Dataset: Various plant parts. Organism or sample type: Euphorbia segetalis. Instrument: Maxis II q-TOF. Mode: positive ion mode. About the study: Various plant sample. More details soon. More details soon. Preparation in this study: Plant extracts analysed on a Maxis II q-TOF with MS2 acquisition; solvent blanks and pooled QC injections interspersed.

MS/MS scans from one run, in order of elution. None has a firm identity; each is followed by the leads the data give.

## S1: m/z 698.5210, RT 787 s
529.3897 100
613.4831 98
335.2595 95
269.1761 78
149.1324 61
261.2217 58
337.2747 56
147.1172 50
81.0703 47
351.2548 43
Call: Low-mass fragments fit 149.1324 C11H17+, 147.1172 C11H15+, 81.0703 C6H9+. No formula scored well. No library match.

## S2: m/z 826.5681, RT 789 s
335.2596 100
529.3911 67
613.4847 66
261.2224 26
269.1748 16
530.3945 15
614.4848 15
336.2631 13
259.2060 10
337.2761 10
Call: No formula scored well. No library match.

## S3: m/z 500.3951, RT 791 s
229.1433 100 C12H21O4+
465.3581 72 C28H49O5+ loss of H2O + NH3
311.2591 54
466.3613 13
312.2617 11
230.1448 9
155.1060 6 C9H15O2+
500.3939 5 precursor
109.1009 5 C8H13+
173.1151 5
Call: C28H54NO6+; most likely C28H50O6 as [M+NH4]+. No structure assigned. This scan alone may not settle the call. Confidence 0.87.
